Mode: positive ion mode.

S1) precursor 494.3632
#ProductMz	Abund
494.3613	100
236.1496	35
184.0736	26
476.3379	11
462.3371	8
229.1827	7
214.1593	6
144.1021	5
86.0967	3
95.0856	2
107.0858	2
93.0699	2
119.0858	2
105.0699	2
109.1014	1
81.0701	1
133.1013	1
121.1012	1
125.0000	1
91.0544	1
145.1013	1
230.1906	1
Mass differences fit CH4O to 462.3371. Small ions: 144.1021 C7H14NO2+, 86.0967 C5H12N+. It comes off at 576 s.

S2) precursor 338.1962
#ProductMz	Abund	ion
250.1078	100	C13H16NO4+ (loss of C5H12O)
282.1339	53	C14H20NO5+ (loss of C4H8)
222.1128	41	C12H16NO3+
204.1022	23	C12H14NO2+
264.1234	20	C14H18NO4+ (loss of C4H10O)
115.0392	16	C5H7O3+
232.0972	13
176.1068	8	C11H14NO+
109.0650	8	C7H9O+
194.1175	7	C11H16NO2+
236.1284	7	C13H18NO3+
81.0701	6	C6H9+
168.1023	6	C9H14NO2+
289.1795	6
303.2321	5
107.0857	4
150.0185	4
147.0805	4
133.1013	4
93.0700	4
109.1012	4
119.0856	3
Ion C18H28NO5+, likely [M+H]+ of C18H27NO5; structure open. It comes off at 603 s.

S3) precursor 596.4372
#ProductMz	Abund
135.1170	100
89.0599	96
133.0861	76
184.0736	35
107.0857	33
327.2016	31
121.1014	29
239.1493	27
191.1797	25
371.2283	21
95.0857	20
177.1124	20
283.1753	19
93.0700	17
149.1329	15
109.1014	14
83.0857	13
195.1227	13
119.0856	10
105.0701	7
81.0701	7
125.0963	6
Candidate ion formulas, none certain: C30H62NO10+ (100% of fragment height). The first would be C30H58O10 as [M+NH4]+. Assuming C30H62NO10+: assigned ions: 371.2283 C16H35O9+, 327.2016 C14H31O8+, 283.1753 C12H27O7+, 239.1493 C10H23O6+, 195.1227 C8H19O5+, 191.1797 C14H23+, 177.1124 C8H17O4+, 149.1329 C11H17+, 135.1170 C10H15+, 133.0861 C6H13O3+, 125.0963 C8H13O+, 121.1014 C9H13+, 119.0856 C9H11+, 109.1014 C8H13+, 107.0857 C8H11+, 105.0701 C8H9+, 95.0857 C7H11+, 93.0700 C7H9+, 89.0599 C4H9O2+, 83.0857 C6H11+, 81.0701 C6H9+. It comes off at 576 s.

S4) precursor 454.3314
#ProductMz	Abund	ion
89.0598	100
109.1013	78	C8H13+
133.0862	70
107.0856	69	C8H11+
137.0963	65	C9H13O+
95.0857	64	C7H11+
81.0702	53	C6H9+
119.0858	49	C9H11+
121.1015	46	C9H13+
133.1010	43	C10H13+
131.0858	41	C10H11+
145.1015	39	C11H13+
93.0701	37	C7H9+
149.0232	37	C8H5O3+
85.1014	35	C6H13+
123.0805	34	C8H11O+
105.0700	34	C8H9+
125.0966	31	C8H13O+
159.1169	30	C12H15+
149.0967	30	C10H13O+
95.0493	30	C6H7O+
147.1167	28	C11H15+
Best ion formula, uncertain: C29H44NO3+. It comes off at 621 s.

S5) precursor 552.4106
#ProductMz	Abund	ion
135.1169	100	C10H15+
89.0598	56	C4H9O2+
133.0860	44	C6H13O3+
239.1491	40	C10H23O6+
195.1228	34	C8H19O5+
107.0856	32	C8H11+
191.1795	26	C14H23+
121.1012	25	C9H13+
93.0700	14	C7H9+
83.0857	14	C6H11+
95.0856	13	C7H11+
149.1327	12	C11H17+
327.2016	11	C14H31O8+
109.1013	10	C8H13+
151.0967	10	C6H15O4+
177.1124	9	C8H17O4+
119.0855	7	C9H11+
153.1275	4	C10H17O+
105.0699	4
283.1752	3
123.1170	3
79.0545	3
Best ion formula, uncertain: C28H58NO9+. It comes off at 575 s.

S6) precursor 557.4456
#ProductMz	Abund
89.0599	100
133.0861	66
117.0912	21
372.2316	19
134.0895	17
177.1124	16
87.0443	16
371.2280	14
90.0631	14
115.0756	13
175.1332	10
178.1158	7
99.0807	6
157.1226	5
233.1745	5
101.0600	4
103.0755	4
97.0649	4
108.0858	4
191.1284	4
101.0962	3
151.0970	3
[M+NH4]+ of C28H58O9; probably Octaethylene glycol monododecyl ether, CCCCCCCCCCCCOCCOCCOCCOCCOCCOCCOCCOCCO or a near isomer. Class: Organooxygen compounds. What was isolated is the M+1 isotope of that ion. It comes off at 629 s.

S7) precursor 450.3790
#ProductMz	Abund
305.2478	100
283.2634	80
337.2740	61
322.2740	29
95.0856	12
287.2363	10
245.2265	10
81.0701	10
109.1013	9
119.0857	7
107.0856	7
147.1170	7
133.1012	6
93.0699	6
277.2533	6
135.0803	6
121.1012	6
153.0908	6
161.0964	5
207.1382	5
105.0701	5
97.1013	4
The ion is C24H52NO6+. Some main peaks are unassigned, so the spectrum may be mixed. It comes off at 674 s.

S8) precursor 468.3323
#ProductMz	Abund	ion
89.0599	100
133.0861	69
283.1754	60
177.1123	20
143.0705	16	C7H11O3+
433.2955	9	C26H41O5+ (loss of H2O + NH3)
195.1228	6	C8H19O5+
85.1014	5	C6H13+
239.1491	5	C10H23O6+
125.0597	3
83.0494	3
135.1170	2
95.0856	2
Best ion formula, uncertain: C26H46NO6+. It comes off at 640 s.

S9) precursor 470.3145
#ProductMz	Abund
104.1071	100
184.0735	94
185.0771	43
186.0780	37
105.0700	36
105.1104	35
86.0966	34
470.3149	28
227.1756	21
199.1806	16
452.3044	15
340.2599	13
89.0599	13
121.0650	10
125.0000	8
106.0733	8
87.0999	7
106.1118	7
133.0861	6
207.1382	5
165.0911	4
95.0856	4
Mass differences fit H2O to 452.3044. Small ions: 133.0861 C6H13O3+, 121.0650 C8H9O+, 105.0700 C8H9+, 104.1071 C5H14NO+, 89.0599 C4H9O2+, 86.0966 C5H12N+. Commonly read as 104.1071 (choline), though other structures fit. It comes off at 570 s.

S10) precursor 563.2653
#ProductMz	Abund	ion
535.2708	100	C33H35N4O3+ (loss of CO)
563.2661	79	precursor
503.2450	59	C32H31N4O2+ (loss of C2H4O2)
476.2200	12	C30H28N4O2+•
421.2386	11
91.8919	8
461.1984	6	C29H25N4O2+
331.2047	5
370.8249	4
382.2055	4
196.8973	4
Best ion formula, uncertain: C34H35N4O4+. Class: Tetrapyrroles and derivatives. It comes off at 706 s.
Ranked candidates for C34H34N4O4 [M+H]+: C=CC1=C(C)c2cc3[nH]c(cc4nc(cc5[nH]c(cc1n2)c(C)c5CCC(=O)O)C(CCOC=O)=C4C)c(C)c3C=C, p=20% | none of these, p=80%

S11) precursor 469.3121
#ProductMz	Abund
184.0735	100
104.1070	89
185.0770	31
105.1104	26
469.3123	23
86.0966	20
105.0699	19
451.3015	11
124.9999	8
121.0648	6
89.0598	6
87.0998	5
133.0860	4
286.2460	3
The ion is C22H47NO7P+. What was isolated is the M+1 isotope of that ion. It comes off at 569 s.

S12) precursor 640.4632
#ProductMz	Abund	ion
89.0599	100	C4H9O2+
135.1170	92	C10H15+
133.0861	79	C6H13O3+
371.2282	46	C16H35O9+
107.0857	27	C8H11+
121.1013	26	C9H13+
177.1124	20	C8H17O4+
191.1792	17	C14H23+
93.0700	15	C7H9+
95.0857	13	C7H11+
109.1013	12	C8H13+
83.0858	11	C6H11+
119.0855	9	C9H11+
149.1330	8	C11H17+
283.1749	8	C12H27O7+
327.2018	6	C14H31O8+
87.0441	6	C4H7O2+
125.0965	6	C8H13O+
91.0545	6	C7H7+
239.1495	5	C10H23O6+
184.0731	5
153.1276	5	C10H17O+
Best ion formula, uncertain: C32H66NO11+. The call may need more than this one scan. It comes off at 577 s.

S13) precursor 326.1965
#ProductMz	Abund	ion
165.0912	100	C10H13O2+
207.1017	61	C12H15O3+
291.1959	36
179.1069	34	C11H15O2+
109.1013	26	C8H13+
119.0858	25	C9H11+
95.0857	22	C7H11+
107.0856	21	C8H11+
121.1013	21	C9H13+
225.1122	20	C12H17O4+
309.2054	18
111.0805	18	C7H11O+
93.0701	17	C7H9+
81.0700	17	C6H9+
133.1014	17	C10H13+
135.0806	16	C9H11O+
277.1802	15
127.1121	13	C8H15O+
309.1696	12	C17H25O5+ (loss of NH3)
193.0860	12	C11H13O3+
175.1125	12	C12H15O+
137.0964	12	C9H13O+
Best ion formula, uncertain: C17H28NO5+. It comes off at 586 s.

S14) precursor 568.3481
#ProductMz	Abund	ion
121.0649	100	C8H9O+
105.0700	100	C8H9+
89.0599	81	C4H9O2+
133.0862	65	C6H13O3+
107.0856	56	C8H11+
95.0493	37	C6H7O+
131.0856	32	C10H11+
93.0701	31	C7H9+
165.0915	31	C10H13O2+
147.0805	30	C10H11O+
97.0650	30	C6H9O+
81.0702	30	C6H9+
119.0854	29	C9H11+
95.0856	28	C7H11+
121.1012	26	C9H13+
109.1014	26	C8H13+
109.0649	26	C7H9O+
149.0960	24	C10H13O+
161.0966	24	C11H13O+
133.1016	23	C10H13+
99.0443	21	C5H7O2+
184.0736	21	C9H12O4+•
Ion C30H50NO9+, likely [M+NH4]+ of C30H46O9; structure open. It comes off at 574 s.

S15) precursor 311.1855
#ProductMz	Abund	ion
209.1174	100	C12H17O3+
237.1125	98	C13H17O4+ (loss of C4H10O)
255.1230	19	C13H19O5+ (loss of C4H8)
293.1750	9	C17H25O4+ (loss of H2O)
153.0549	8	C8H9O3+
311.1880	6	precursor
111.0442	4	C6H7O2+
181.0499	4	C9H9O4+
191.1068	4
181.1223	3
Ion C17H27O5+, likely [M+H]+ of C17H26O5; structure open. It comes off at 636 s.

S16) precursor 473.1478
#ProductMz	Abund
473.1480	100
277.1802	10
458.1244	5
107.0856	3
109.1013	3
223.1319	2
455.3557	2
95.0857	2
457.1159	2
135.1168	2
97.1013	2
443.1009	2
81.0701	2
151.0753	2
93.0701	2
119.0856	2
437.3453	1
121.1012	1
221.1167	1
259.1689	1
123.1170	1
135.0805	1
Small ions: 135.1168 C10H15+, 135.0805 C9H11O+, 123.1170 C9H15+, 121.1012 C9H13+, 119.0856 C9H11+, 109.1013 C8H13+, 107.0856 C8H11+, 97.1013 C7H13+, 95.0857 C7H11+, 93.0701 C7H9+, 81.0701 C6H9+. Candidate ion formulas, none certain: C21H29O10S+ (82% of fragment height). It comes off at 609 s.

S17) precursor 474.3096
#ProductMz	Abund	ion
377.3266	100	C21H45O5+ (loss of H3NO3S)
89.0599	93	C4H9O2+
195.1229	55	C8H19O5+
133.0861	42	C6H13O3+
85.1014	14	C6H13+
177.1123	11	C8H17O4+
151.0969	7	C6H15O4+
107.0705	5	C4H11O3+
363.3109	4	C20H43O5+
315.1986	4
227.2007	4
315.2306	4
271.2631	4
97.1011	3
83.0855	2
[M+NH4]+ of C21H44O8S; a weak lead is CCCCCCCCCCCCCOCCOCCOCCOCCOS(=O)(=O)O or something close to it. Class: Organic sulfuric acids and derivatives. It comes off at 747 s.
Ranked candidates for C21H44O8S [M+NH4]+: CCCCCCCCCCCCCOCCOCCOCCOCCOS(=O)(=O)O, p=63% | none of these, p=37%

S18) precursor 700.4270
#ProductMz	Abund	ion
89.0598	100	C4H9O2+
105.0700	76	C8H9+
121.0649	73	C8H9O+
133.0860	60	C6H13O3+
99.0442	35	C5H7O2+
269.1534	20	C18H21O2+
147.0807	18	C10H11O+
87.0442	18	C4H7O2+
184.0734	18	C9H12O4+•
149.0964	16	C10H13O+
131.0856	16	C10H11+
165.0912	15	C10H13O2+
107.0858	12	C8H11+
177.1129	11	C8H17O4+
95.0492	11	C6H7O+
119.0856	10	C9H11+
109.1011	9	C8H13+
93.0700	9	C7H9+
109.0648	9	C7H9O+
95.0857	9	C7H11+
91.0543	8	C7H7+
133.1013	8	C10H13+
Ion C36H62NO12+, likely [M+NH4]+ of C36H58O12; structure open. This scan alone may not settle the call. It comes off at 573 s.

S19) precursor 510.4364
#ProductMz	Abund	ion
89.0598	100
133.0861	51
493.4103	17	C27H57O7+ (loss of NH3)
85.1013	15	C6H13+
283.1755	14	C12H27O7+
177.1124	14
97.1013	6	C7H13+
83.0857	4
299.2943	4
239.1492	3
117.0909	3
195.1231	3
111.1169	3
[M+NH4]+ of C27H56O7; a weak lead is CCCCCCCCCCCCCCCOCCOCCOCCOCCOCCOCCO or something close to it. It comes off at 680 s.
Ranked candidates for C27H56O7 [M+NH4]+: CCCCCCCCCCCCCCCOCCOCCOCCOCCOCCOCCO, p=50% | none of these, p=50%

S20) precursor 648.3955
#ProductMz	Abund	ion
227.1280	100	C12H19O4+
125.0962	95	C8H13O+
429.2488	86	C22H37O8+
97.1013	62	C7H13+
443.2643	52	C23H39O8+
203.1279	44	C10H19O4+
107.0856	27	C8H11+
189.1123	26	C9H17O4+
613.3591	25	C32H53O11+ (loss of H2O + NH3)
153.0911	22	C9H13O2+
135.0805	21	C9H11O+
171.1017	19	C9H15O3+
397.2224	16	C21H33O7+
83.0857	12	C6H11+
259.1543	9	C13H23O5+
79.0545	8	C6H7+
185.1174	8	C10H17O3+
599.3436	7	C31H51O11+ (loss of CH7NO)
411.2383	7	C22H35O7+
157.1225	7	C9H17O2+
93.0700	6	C7H9+
81.0701	5	C6H9+
Ion C32H58NO12+, likely [M+NH4]+ of C32H54O12; structure open. It comes off at 624 s.

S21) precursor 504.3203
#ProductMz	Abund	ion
407.3371	100	C22H47O6+ (loss of H3NO3S)
89.0599	86	C4H9O2+
133.0861	53	C6H13O3+
239.1492	24	C10H23O6+
85.1014	14	C6H13+
177.1123	9	C8H17O4+
257.2480	7	C16H33O2+
301.2747	4
151.0968	3
97.1013	3
195.1232	3
99.1167	2
117.0912	2
111.1169	2
363.3115	2
424.3627	2
87.0442	2
[M+NH4]+ of C22H46O9S; probably C12-alkyl-5-ethoxy-sulfate, CCCCCCCCCCCCOCCOCCOCCOCCOCCOS(=O)(=O)O or a near isomer. Class: Organic sulfuric acids and derivatives. It comes off at 726 s.
Ranked candidates for C22H46O9S [M+NH4]+: C12-alkyl-5-ethoxy-sulfate, CCCCCCCCCCCCOCCOCCOCCOCCOCCOS(=O)(=O)O, p=74% | none of these, p=26%

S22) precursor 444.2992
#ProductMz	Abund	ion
89.0599	100	C4H9O2+
151.0967	99	C6H15O4+
347.3161	83	C20H43O4+ (loss of H3NO3S)
133.0862	34	C6H13O3+
85.1014	9	C6H13+
311.2947	9
107.0703	7	C4H11O3+
315.2863	4
315.2424	3
315.3173	3
203.1289	3
97.1015	3
360.3271	2
83.0858	2
[M+NH4]+ of C20H42O7S; probably 2-[2-(2-tetradecoxyethoxy)ethoxy]ethyl hydrogen sulfate, CCCCCCCCCCCCCCOCCOCCOCCOS(=O)(=O)O or a near isomer. Class: Organic sulfuric acids and derivatives. It comes off at 776 s.
Ranked candidates for C20H42O7S [M+NH4]+: 2-[2-(2-tetradecoxyethoxy)ethoxy]ethyl hydrogen sulfate, CCCCCCCCCCCCCCOCCOCCOCCOS(=O)(=O)O, p=71% | none of these, p=29%

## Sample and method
Source given for the study: Ocean Environmental Samples
Instrument: Q Exactive
Study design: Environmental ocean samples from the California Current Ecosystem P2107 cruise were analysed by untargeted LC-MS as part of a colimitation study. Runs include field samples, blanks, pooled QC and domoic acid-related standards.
This injection: method: Q Exactive
Data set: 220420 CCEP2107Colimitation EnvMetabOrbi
